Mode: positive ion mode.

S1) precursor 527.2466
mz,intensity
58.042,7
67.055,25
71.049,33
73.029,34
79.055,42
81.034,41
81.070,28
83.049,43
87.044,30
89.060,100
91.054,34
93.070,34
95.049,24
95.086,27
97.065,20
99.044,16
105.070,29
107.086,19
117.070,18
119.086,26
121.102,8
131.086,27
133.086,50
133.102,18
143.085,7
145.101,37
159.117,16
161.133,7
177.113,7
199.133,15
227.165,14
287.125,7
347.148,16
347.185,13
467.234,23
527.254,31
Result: Small ions: 161.133 C12H17+, 159.117 C12H15+, 145.101 C11H13+, 143.085 C11H11+, 131.086 C10H11+, 121.102 C9H13+, 119.086 C9H11+, 117.070 C9H9+, 107.086 C8H11+, 105.070 C8H9+, 99.044 C5H7O2+, 97.065 C6H9O+, 95.086 C7H11+, 95.049 C6H7O+, 93.070 C7H9+, 91.054 C7H7+, 89.060 C4H9O2+, 87.044 C4H7O2+, 83.049 C5H7O+, 81.070 C6H9+, 81.034 C5H5O+, 79.055 C6H7+, 73.029 C3H5O2+, 71.049 C4H7O+, 67.055 C5H7+. Often a marker: 91.054 (benzyl or tropylium), 89.060 (polyethylene glycol unit); isomers are possible. No confident formula. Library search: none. tR 4.7 min.

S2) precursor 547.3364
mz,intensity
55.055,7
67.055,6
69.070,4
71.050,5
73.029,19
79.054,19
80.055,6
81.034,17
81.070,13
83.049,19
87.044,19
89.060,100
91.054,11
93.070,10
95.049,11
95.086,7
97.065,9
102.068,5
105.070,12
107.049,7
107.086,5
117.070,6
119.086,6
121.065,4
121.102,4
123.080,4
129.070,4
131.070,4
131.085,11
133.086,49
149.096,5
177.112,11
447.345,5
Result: Small ions: 149.096 C10H13O+, 131.085 C10H11+, 119.086 C9H11+, 117.070 C9H9+, 107.086 C8H11+, 107.049 C7H7O+, 105.070 C8H9+, 97.065 C6H9O+, 95.086 C7H11+, 95.049 C6H7O+, 93.070 C7H9+, 91.054 C7H7+, 89.060 C4H9O2+, 87.044 C4H7O2+, 83.049 C5H7O+, 81.070 C6H9+, 81.034 C5H5O+, 79.054 C6H7+, 73.029 C3H5O2+, 71.050 C4H7O+, 67.055 C5H7+, 55.055 C4H7+. Often a marker: 89.060 (polyethylene glycol unit); isomers are possible. Ranked ion formulas (unconfirmed): C30H47N2O7+ 0.11. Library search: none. tR 4.7 min.

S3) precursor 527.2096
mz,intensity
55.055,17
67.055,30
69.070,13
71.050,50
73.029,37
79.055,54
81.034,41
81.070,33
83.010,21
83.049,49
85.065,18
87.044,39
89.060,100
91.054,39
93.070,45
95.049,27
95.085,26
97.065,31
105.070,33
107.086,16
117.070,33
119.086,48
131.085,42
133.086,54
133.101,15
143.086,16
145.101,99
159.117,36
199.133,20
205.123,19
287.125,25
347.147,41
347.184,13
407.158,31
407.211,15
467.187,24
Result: Precursor loses C6H12O6 to 347.147. Ranked ion formulas (unconfirmed): C18H40O15P+ 0.53; C29H35O7S+ 0.20. Top candidate: [M+H]+ of C18H39O15P. Assuming C18H40O15P+: assigned ions: 347.184 C13H32O8P+, 347.147 C12H28O9P+, 287.125 C10H24O7P+, 205.123 C13H17O2+, 199.133 C11H19O3+, 159.117 C12H15+, 145.101 C11H13+, 143.086 C11H11+, 131.085 C10H11+, 119.086 C9H11+, 117.070 C9H9+, 107.086 C8H11+, 105.070 C8H9+, 97.065 C6H9O+, 95.085 C7H11+, 95.049 C6H7O+, 93.070 C7H9+, 91.054 C7H7+, 89.060 C4H9O2+, 87.044 C4H7O2+, 85.065 C5H9O+, 83.049 C5H7O+, 81.070 C6H9+, 81.034 C5H5O+, 79.055 C6H7+, 73.029 C3H5O2+, 71.050 C4H7O+, 69.070 C5H9+, 67.055 C5H7+, 55.055 C4H7+. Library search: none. tR 4.7 min.

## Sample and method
Sample origin: Homo sapiens
MS platform: Q Exactive
Study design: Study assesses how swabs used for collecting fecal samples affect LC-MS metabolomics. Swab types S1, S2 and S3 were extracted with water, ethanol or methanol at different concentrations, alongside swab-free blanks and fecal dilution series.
Material: feces
Swab type: S1
Extract: 100% water
Method: C18 RP-UHPLC Q Exactive positive
Data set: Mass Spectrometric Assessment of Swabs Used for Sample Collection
